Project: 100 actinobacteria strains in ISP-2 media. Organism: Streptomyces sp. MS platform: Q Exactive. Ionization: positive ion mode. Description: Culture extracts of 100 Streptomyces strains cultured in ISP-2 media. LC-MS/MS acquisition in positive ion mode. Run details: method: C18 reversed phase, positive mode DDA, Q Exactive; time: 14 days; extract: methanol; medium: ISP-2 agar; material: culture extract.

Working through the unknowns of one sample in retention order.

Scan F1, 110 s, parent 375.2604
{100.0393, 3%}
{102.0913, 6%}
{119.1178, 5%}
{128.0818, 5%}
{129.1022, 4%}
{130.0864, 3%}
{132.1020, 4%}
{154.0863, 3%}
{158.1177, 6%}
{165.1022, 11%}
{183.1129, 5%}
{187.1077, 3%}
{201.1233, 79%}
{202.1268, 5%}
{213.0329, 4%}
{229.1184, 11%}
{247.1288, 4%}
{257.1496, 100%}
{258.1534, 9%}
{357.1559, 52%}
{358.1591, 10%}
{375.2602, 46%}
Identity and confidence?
By mass alone: 158.1177 C8H16NO2+, 128.0818 C5H10N3O+. Formula: undetermined. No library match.

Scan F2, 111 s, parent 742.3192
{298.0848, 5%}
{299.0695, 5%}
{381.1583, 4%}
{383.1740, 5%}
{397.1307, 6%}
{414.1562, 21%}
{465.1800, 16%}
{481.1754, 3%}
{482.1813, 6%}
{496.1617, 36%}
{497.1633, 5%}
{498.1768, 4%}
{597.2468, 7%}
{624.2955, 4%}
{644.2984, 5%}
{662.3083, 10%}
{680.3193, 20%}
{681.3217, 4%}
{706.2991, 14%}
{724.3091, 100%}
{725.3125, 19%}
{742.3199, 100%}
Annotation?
Precursor loses H2O to 724.3091, 2 H2O to 706.2991. Tentative formulas, best first: C38H52N3O8S2+, score 0.13. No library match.

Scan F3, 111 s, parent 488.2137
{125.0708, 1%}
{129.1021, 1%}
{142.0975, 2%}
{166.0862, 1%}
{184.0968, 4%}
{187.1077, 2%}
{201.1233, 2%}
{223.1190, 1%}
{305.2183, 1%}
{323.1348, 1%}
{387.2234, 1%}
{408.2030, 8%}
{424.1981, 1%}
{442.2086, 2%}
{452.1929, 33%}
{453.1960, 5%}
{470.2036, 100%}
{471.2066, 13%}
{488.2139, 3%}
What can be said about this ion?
Ion C23H30N5O7+, likely [M+H]+ of C23H29N5O7; structure open. A better scan would help confirm this. (p = 0.79).
Fragment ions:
  184.0968 C9H14NO3+
  452.1929 C23H26N5O5+ (loss of 2 H2O)
  470.2036 C23H28N5O6+ (loss of H2O)
  488.2139 precursor

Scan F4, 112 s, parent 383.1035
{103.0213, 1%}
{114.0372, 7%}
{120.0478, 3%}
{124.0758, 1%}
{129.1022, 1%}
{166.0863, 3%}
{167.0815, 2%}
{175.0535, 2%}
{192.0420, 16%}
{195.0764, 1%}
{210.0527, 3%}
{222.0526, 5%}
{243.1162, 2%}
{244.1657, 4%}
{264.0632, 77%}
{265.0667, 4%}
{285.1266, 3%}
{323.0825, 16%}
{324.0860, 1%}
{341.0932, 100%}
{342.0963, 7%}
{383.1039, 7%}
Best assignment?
Precursor loses C2H2O to 341.0932, C2H4O2 to 323.0825. Formula: undetermined. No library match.

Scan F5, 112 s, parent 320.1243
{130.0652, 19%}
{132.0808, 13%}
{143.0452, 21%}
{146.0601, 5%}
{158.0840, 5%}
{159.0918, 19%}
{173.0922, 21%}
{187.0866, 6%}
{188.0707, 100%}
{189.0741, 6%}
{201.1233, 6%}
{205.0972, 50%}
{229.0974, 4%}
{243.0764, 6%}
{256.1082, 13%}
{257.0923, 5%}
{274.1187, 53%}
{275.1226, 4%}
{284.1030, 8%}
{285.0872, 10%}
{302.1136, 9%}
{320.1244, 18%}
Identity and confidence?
Tentatively aspartyltryptophan, NC(CC(=O)O)C(=O)NC(Cc1c[nH]c2ccccc12)C(=O)O or a related isomer (C15H17N3O5, [M+H]+). (p = 0.55).
Fragment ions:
  130.0652 C9H8N+ (loss of C6H10N2O5)
  132.0808 C9H10N+ (loss of C6H8N2O5)
  143.0452 C5H7N2O3+ (loss of C10H11NO2)
  146.0601 C9H8NO+ (loss of C6H10N2O4)
  159.0918 C10H11N2+ (loss of C5H7NO5)
  173.0922 C7H13N2O3+ (loss of C8H5NO2)
  187.0866 C11H11N2O+ (loss of C4H7NO4)
  188.0707 C11H10NO2+ (loss of C4H8N2O3)
  205.0972 C11H13N2O2+ (loss of C4H5NO3)
  229.0974 C13H13N2O2+ (loss of C2H5NO3)
  243.0764 C13H11N2O3+ (loss of C2H7NO2)
  256.1082 C14H14N3O2+ (loss of CH2O2 + H2O)
  257.0923 C14H13N2O3+ (loss of CH5NO2)
  274.1187 C14H16N3O3+ (loss of CH2O2)
  284.1030 C15H14N3O3+ (loss of 2 H2O)
  285.0872 C15H13N2O4+ (loss of H2O + NH3)
  302.1136 C15H16N3O4+ (loss of H2O)
  320.1244 precursor
Candidates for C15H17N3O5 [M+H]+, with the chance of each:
  0.55 aspartyltryptophan, NC(CC(=O)O)C(=O)NC(Cc1c[nH]c2ccccc12)C(=O)O
  0.04 NC(CC(=O)NC(Cc1c[nH]c2ccccc12)C(=O)O)C(=O)O
  0.41 none of these

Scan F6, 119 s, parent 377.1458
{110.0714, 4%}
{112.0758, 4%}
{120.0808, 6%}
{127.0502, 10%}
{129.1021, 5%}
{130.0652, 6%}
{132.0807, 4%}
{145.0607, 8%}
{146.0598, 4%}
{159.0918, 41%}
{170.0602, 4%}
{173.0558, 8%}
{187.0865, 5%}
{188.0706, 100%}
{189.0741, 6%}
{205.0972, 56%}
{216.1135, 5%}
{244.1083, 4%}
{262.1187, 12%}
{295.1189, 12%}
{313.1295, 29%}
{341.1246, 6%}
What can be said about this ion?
[M+H]+ of C17H20N4O6; probably NC(CC(=O)O)C(=O)NCC(=O)NC(Cc1c[nH]c2ccccc12)C(=O)O or a near isomer. (p = 0.74).
Fragment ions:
  112.0758 C6H10NO+
  120.0808 C8H10N+
  127.0502 C5H7N2O2+
  129.1021 C6H13N2O+
  130.0652 C9H8N+
  132.0807 C9H10N+
  145.0607 C5H9N2O3+
  146.0598 C9H8NO+
  159.0918 C10H11N2+
  173.0558 C6H9N2O4+
  187.0865 C11H11N2O+ (loss of C6H10N2O5)
  188.0706 C11H10NO2+ (loss of C6H11N3O4)
  205.0972 C11H13N2O2+ (loss of C6H8N2O4)
  216.1135 C12H14N3O+ (loss of C5H7NO5)
  262.1187 C13H16N3O3+ (loss of C4H5NO3)
  313.1295 C16H17N4O3+ (loss of CH2O2 + H2O)
  341.1246 C17H17N4O4+ (loss of 2 H2O)
Candidates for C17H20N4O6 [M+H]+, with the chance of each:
  0.74 NC(CC(=O)O)C(=O)NCC(=O)NC(Cc1c[nH]c2ccccc12)C(=O)O
  0.26 none of these

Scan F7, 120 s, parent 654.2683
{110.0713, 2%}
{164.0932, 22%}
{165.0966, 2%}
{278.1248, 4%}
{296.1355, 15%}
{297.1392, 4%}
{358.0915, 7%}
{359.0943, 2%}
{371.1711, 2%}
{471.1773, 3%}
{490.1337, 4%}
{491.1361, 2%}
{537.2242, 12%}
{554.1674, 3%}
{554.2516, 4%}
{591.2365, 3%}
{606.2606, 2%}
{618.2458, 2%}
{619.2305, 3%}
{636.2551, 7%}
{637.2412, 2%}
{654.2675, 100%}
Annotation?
Precursor loses NH3 to 637.2412, H2O + NH3 to 619.2305. Tentative formulas, best first: C31H37FN7O8+, score 0.84; C34H36N7O7+, score 0.13. If right, neutral C31H36FN7O8, [M+H]+. If C31H37FN7O8+: main product ions: 637.2412 C31H34FN6O8+, 636.2551 C31H35FN7O7+, 619.2305 C31H32FN6O7+, 618.2458 C31H33FN7O6+, 591.2365 C30H32FN6O6+, 554.1674 C26H25FN5O8+, 490.1337 C24H20N5O7+, 110.0713 C5H8N3+. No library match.

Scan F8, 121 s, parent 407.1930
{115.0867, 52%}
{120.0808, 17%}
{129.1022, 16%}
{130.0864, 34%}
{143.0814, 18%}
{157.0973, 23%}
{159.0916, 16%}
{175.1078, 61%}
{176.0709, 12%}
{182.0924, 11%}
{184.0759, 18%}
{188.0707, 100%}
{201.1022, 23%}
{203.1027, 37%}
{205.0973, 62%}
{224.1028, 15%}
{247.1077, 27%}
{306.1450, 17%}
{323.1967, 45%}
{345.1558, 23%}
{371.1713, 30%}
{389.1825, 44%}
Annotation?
Tentatively CC(O)C(N)C(=O)NC(C(=O)NC(Cc1c[nH]c2ccccc12)C(=O)O)C(C)O or a related isomer (C19H26N4O6, [M+H]+). (p = 0.63).
Fragment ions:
  115.0867 C5H11N2O+
  120.0808 C8H10N+
  129.1022 C6H13N2O+
  130.0864 C6H12NO2+
  143.0814 C6H11N2O2+
  157.0973 C7H13N2O2+
  159.0916 C10H11N2+
  175.1078 C7H15N2O3+
  176.0709 C10H10NO2+
  182.0924 C8H12N3O2+
  184.0759 C12H10NO+
  188.0707 C11H10NO2+
  201.1022 C12H13N2O+
  203.1027 C8H15N2O4+
  205.0973 C11H13N2O2+
  224.1028 C10H14N3O3+ (loss of C9H13NO3)
  247.1077 C13H15N2O3+ (loss of C6H12N2O3)
  306.1450 C15H20N3O4+ (loss of C4H7NO2)
  323.1967 C17H27N2O4+ (loss of C2N2O2)
  345.1558 C17H21N4O4+ (loss of C2H6O2)
  371.1713 C19H23N4O4+ (loss of 2 H2O)
  389.1825 C19H25N4O5+ (loss of H2O)
Candidates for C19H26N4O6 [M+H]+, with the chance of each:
  0.63 CC(O)C(N)C(=O)NC(C(=O)NC(Cc1c[nH]c2ccccc12)C(=O)O)C(C)O
  0.37 none of these

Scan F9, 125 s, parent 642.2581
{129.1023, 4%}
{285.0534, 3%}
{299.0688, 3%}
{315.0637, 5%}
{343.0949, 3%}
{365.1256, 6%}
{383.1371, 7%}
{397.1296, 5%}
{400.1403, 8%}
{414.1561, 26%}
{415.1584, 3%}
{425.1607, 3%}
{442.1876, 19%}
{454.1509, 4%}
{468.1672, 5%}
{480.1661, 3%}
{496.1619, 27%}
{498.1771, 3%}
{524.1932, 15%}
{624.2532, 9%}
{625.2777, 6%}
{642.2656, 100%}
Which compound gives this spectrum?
By mass alone: 129.1023 C6H13N2O+. Formula: undetermined. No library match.

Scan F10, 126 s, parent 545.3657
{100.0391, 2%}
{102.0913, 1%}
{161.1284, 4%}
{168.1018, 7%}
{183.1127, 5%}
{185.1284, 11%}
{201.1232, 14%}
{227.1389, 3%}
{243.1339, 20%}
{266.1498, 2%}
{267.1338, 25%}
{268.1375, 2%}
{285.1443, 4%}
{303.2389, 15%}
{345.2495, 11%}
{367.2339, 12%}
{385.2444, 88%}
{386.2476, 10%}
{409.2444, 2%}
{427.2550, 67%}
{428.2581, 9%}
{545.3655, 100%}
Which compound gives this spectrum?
Tentatively CC(=O)N(O)CCCCCNC(=O)CCC(=O)NCCCCCNC(=O)CCC(=O)N(O)CCCCCN or a related isomer (C25H48N6O7, [M+H]+). (p = 0.52).
Fragment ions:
  161.1284 C7H17N2O2+
  168.1018 C9H14NO2+
  183.1127 C9H15N2O2+
  185.1284 C9H17N2O2+
  201.1232 C9H17N2O3+
  243.1339 C11H19N2O4+
  267.1338 C13H19N2O4+
  303.2389 C14H31N4O3+
  345.2495 C16H33N4O4+
  367.2339 C18H31N4O4+ (loss of C7H18N2O3)
  385.2444 C18H33N4O5+ (loss of C7H16N2O2)
  427.2550 C20H35N4O6+ (loss of C5H14N2O)
  545.3655 precursor
Candidates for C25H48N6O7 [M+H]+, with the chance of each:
  0.28 CC(=O)N(O)CCCCCNC(=O)CCC(=O)NCCCCCNC(=O)CCC(=O)N(O)CCCCCN
  0.12 CC(=O)N(O)CCCCCNC(=O)CCC(=O)N(O)CCCCCNC(=O)CCC(=O)NCCCCCN
  0.60 none of these

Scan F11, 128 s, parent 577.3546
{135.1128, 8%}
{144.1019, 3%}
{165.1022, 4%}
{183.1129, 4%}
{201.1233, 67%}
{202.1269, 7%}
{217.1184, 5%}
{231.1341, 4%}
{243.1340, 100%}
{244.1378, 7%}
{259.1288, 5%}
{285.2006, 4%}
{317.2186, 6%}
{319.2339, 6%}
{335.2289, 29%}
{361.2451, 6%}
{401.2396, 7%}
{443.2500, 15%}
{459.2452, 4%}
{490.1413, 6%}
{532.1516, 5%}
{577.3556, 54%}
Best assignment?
Tentatively CC(=O)N(O)CCCCCNC(=O)CCC(=O)N(O)CCCCCNC(=O)CCC(=O)NCCCCCN(O)O or a related isomer (C25H48N6O9, [M+H]+). (p = 0.52).
Fragment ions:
  135.1128 C5H15N2O2+
  183.1129 C9H15N2O2+
  201.1233 C9H17N2O3+
  217.1184 C9H17N2O4+
  317.2186 C14H29N4O4+
  319.2339 C14H31N4O4+
  335.2289 C14H31N4O5+
  361.2451 C16H33N4O5+
  401.2396 C18H33N4O6+ (loss of C7H16N2O3)
  443.2500 C20H35N4O7+ (loss of C5H14N2O2)
  459.2452 C20H35N4O8+ (loss of C5H14N2O)
  577.3556 precursor
Candidates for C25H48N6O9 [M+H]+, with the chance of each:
  0.07 CC(=O)N(O)CCCCCNC(=O)CCC(=O)N(O)CCCCCNC(=O)CCC(=O)N(O)CCCC(O)CN (in silico)
  0.07 CC(=O)N(O)CCCCCNC(=O)CCC(=O)N(O)CCCCCNC(=O)CCC(=O)NCCCCCN(O)O
  0.03 CC(=O)N(O)CCCCCNC(=O)CCC(=O)N(O)CCCCCNC(=O)C(O)CC(=O)N(O)CCCCCN (in silico)
  0.83 none of these

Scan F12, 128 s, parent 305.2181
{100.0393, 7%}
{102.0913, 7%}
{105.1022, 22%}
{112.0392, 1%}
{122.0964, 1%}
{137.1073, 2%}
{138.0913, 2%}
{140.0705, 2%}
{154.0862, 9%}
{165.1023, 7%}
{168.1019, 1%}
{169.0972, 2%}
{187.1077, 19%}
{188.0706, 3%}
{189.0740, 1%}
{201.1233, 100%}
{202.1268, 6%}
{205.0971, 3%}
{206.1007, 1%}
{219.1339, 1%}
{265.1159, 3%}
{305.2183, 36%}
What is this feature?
Best ion formula, uncertain: C13H29N4O4+. May be an in-source fragment. (p = 0.83).
Fragment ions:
  100.0393 C4H6NO2+
  102.0913 C5H12NO+
  105.1022 C4H13N2O+
  154.0862 C8H12NO2+ (loss of C5H17N3O2)
  165.1023 C9H13N2O+ (loss of C4H16N2O3)
  187.1077 C8H15N2O3+ (loss of C5H14N2O)
  201.1233 C9H17N2O3+ (loss of C4H12N2O)
  305.2183 precursor

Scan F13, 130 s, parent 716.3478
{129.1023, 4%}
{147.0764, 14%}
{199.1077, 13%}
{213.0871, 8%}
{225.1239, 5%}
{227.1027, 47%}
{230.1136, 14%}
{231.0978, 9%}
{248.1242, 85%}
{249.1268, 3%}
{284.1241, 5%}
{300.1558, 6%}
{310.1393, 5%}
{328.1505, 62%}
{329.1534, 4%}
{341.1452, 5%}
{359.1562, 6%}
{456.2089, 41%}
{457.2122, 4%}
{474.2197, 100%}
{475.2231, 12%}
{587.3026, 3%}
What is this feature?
Best ion formula, uncertain: C30H50N7O13+. (p = 0.68).
Fragment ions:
  147.0764 C5H11N2O3+
  199.1077 C9H15N2O3+
  213.0871 C9H13N2O4+
  225.1239 C11H17N2O3+
  227.1027 C10H15N2O4+
  310.1393 C14H20N3O5+

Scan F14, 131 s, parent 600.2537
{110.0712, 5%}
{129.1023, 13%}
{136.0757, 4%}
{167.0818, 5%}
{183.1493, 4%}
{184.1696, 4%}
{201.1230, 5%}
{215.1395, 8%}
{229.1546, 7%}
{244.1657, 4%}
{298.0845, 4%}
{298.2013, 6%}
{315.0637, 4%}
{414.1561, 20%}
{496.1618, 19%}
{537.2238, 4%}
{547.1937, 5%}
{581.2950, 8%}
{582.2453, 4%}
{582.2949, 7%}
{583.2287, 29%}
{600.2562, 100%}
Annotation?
Precursor loses NH3 to 583.2287, H2O to 582.2453. Tentative formulas, best first: C29H33F3N7O4+, score 0.72; C30H38N3O10+, score 0.26. If right, neutral C29H32F3N7O4, [M+H]+. If C29H33F3N7O4+: fragments: 583.2287 C29H30F3N6O4+, 582.2453 C29H31F3N7O3+, 537.2238 C28H28F3N6O2+, 244.1657 C11H22N3O3+, 229.1546 C11H21N2O3+, 215.1395 C10H19N2O3+, 201.1230 C9H17N2O3+, 184.1696 C11H22NO+, 183.1493 C10H19N2O+, 136.0757 C8H10NO+, 129.1023 C6H13N2O+, 110.0712 C5H8N3+. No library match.

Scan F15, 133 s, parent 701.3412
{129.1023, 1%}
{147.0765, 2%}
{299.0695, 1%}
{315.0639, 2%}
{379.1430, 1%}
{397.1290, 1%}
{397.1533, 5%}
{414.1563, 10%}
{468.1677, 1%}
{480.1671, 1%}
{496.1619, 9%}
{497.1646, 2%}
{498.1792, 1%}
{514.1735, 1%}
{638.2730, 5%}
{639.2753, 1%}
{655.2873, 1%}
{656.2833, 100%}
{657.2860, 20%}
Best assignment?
Precursor loses C2H7N to 656.2833. Formula: undetermined. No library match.

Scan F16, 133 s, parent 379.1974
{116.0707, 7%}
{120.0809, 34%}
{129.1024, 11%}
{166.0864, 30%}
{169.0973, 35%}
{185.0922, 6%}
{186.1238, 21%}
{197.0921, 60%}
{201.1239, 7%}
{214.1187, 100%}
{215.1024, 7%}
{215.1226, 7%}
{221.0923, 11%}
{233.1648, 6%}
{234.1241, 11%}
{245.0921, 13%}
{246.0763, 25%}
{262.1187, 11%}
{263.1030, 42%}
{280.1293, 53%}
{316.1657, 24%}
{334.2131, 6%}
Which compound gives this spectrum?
Tentatively Val-Asn-Phe, CC(C)C(N)C(=O)NC(CC(N)=O)C(=O)NC(Cc1ccccc1)C(=O)O or a related isomer (C18H26N4O5, [M+H]+). (p = 0.52).
Fragment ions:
  116.0707 C5H10NO2+
  120.0809 C8H10N+
  129.1024 C6H13N2O+
  166.0864 C9H12NO2+
  169.0973 C8H13N2O2+
  185.0922 C8H13N2O3+ (loss of C10H14N2O2)
  186.1238 C8H16N3O2+ (loss of C10H11NO3)
  197.0921 C9H13N2O3+ (loss of C9H14N2O2)
  201.1239 C9H17N2O3+ (loss of C9H10N2O2)
  214.1187 C9H16N3O3+ (loss of C9H11NO2)
  215.1024 C9H15N2O4+ (loss of C9H12N2O)
  221.0923 C11H13N2O3+ (loss of C7H14N2O2)
  233.1648 C14H21N2O+ (loss of C4H6N2O4)
  234.1241 C12H16N3O2+ (loss of C6H11NO3)
  245.0921 C13H13N2O3+ (loss of C5H14N2O2)
  246.0763 C13H12NO4+ (loss of C5H15N3O)
  262.1187 C13H16N3O3+ (loss of C5H11NO2)
  263.1030 C13H15N2O4+ (loss of C5H12N2O)
  280.1293 C13H18N3O4+ (loss of C5H9NO)
  316.1657 C17H22N3O3+ (loss of CH5NO2)
Candidates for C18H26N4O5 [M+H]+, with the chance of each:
  0.29 Val-Asn-Phe, CC(C)C(N)C(=O)NC(CC(N)=O)C(=O)NC(Cc1ccccc1)C(=O)O
  0.71 none of these

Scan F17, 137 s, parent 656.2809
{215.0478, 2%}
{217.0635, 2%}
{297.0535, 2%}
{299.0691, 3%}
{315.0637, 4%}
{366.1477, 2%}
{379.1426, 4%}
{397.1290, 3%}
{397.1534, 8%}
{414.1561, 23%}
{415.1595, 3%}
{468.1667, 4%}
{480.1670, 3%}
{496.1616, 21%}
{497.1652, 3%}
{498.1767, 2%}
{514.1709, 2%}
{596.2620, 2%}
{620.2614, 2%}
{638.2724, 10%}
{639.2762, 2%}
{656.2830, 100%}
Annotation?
Precursor loses H2O to 638.2724, 2 H2O to 620.2614. Tentative formulas, best first: C33H42N3O11+, score 0.23. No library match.

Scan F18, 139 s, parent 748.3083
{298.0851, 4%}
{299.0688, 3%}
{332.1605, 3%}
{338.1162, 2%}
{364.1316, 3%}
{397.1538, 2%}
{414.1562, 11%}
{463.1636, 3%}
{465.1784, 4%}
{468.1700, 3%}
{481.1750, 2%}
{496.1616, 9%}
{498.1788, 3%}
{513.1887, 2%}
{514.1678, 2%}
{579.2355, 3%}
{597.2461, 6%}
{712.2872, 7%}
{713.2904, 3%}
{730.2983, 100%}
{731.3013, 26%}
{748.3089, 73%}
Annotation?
Precursor loses H2O to 730.2983. Tentative formulas, best first: C37H45F3N3O10+, score 0.80; C39H46N3O12+, score 0.19. If right, neutral C37H44F3N3O10, [M+H]+. If C37H45F3N3O10+: fragment formulas: 730.2983 C37H43F3N3O9+, 712.2872 C37H41F3N3O8+, 465.1784 C27H24F3N2O2+. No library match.

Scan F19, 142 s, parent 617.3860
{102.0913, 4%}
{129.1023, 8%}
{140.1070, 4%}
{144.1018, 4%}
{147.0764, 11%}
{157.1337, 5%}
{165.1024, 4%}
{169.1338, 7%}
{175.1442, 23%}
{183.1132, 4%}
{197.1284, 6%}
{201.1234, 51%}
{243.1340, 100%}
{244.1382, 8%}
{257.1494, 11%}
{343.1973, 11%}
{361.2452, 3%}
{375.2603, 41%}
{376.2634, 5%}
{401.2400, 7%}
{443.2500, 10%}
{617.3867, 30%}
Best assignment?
Tentatively CCC(=O)NCCCCCN(O)C(=O)CCC(=O)NCCCCCN(O)C(=O)CCC(=O)NCCCCCN(O)C(C)=O or a related isomer (C28H52N6O9, [M+H]+). (p = 0.52).
Fragment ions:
  129.1023 C6H13N2O+
  147.0764 C5H11N2O3+
  157.1337 C8H17N2O+
  169.1338 C9H17N2O+
  175.1442 C8H19N2O2+
  183.1132 C9H15N2O2+
  197.1284 C10H17N2O2+
  201.1234 C9H17N2O3+
  257.1494 C12H21N2O4+
  375.2603 C17H35N4O5+
  401.2400 C18H33N4O6+
  443.2500 C20H35N4O7+ (loss of C8H18N2O2)
  617.3867 precursor
Candidates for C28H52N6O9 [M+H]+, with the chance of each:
  0.30 CCC(=O)NCCCCCN(O)C(=O)CCC(=O)NCCCCCN(O)C(=O)CCC(=O)NCCCCCN(O)C(C)=O
  0.70 none of these

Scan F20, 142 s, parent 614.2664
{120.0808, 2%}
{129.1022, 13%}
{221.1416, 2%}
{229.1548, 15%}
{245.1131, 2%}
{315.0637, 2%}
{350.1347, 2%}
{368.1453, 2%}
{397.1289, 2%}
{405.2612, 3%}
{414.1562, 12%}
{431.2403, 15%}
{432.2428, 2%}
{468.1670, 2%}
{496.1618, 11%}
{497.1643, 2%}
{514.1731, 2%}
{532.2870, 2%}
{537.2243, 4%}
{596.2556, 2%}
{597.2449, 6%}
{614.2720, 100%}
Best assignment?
Precursor loses H2O to 596.2556. By mass alone: 120.0808 C8H10N+. Formula: undetermined. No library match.

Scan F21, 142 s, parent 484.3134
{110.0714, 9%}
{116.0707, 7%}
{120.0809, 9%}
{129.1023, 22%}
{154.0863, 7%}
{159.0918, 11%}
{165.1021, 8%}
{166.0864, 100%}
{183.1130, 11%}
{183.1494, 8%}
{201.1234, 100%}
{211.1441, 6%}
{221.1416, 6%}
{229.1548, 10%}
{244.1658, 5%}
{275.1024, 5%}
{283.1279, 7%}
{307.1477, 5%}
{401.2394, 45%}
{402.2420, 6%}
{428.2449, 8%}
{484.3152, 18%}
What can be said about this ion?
Ion C23H42N5O6+, likely [M+H]+ of C23H41N5O6; structure open. (p = 0.76).
Fragment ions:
  110.0714 C5H8N3+
  116.0707 C5H10NO2+
  120.0809 C8H10N+
  129.1023 C6H13N2O+
  154.0863 C8H12NO2+
  159.0918 C10H11N2+
  165.1021 C9H13N2O+
  166.0864 C9H12NO2+
  183.1130 C9H15N2O2+
  183.1494 C10H19N2O+
  201.1234 C9H17N2O3+
  211.1441 C11H19N2O2+
  229.1548 C11H21N2O3+
  244.1658 C11H22N3O3+
  283.1279 C13H19N2O5+
  401.2394 C18H33N4O6+ (loss of C5H9N)
  484.3152 precursor

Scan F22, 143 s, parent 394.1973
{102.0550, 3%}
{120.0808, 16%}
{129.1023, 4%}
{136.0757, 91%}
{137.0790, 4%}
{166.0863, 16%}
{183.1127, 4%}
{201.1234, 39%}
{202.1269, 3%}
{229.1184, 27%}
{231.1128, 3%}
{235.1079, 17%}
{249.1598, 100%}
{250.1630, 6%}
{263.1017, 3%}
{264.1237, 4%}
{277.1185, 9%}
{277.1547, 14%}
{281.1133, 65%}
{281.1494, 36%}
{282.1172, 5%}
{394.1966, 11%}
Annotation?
[M+H]+ of C19H27N3O6; probably Glu-Val-Phe, CC(C)C(NC(=O)C(N)CCC(=O)O)C(=O)NC(Cc1ccccc1)C(=O)O or a near isomer. A better scan would help confirm this. (p = 0.87).
Fragment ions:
  120.0808 C8H10N+
  136.0757 C8H10NO+
  166.0863 C9H12NO2+
  183.1127 C9H15N2O2+
  201.1234 C9H17N2O3+ (loss of C10H11NO3)
  229.1184 C10H17N2O4+ (loss of C9H11NO2)
  235.1079 C12H15N2O3+ (loss of C7H13NO3)
  249.1598 C14H21N2O2+ (loss of C5H7NO4)
  277.1185 C14H17N2O4+ (loss of C5H11NO2)
  277.1547 C15H21N2O3+ (loss of C4H7NO3)
  281.1133 C13H17N2O5+ (loss of C6H11NO)
  281.1494 C14H21N2O4+ (loss of C5H7NO2)
  394.1966 precursor
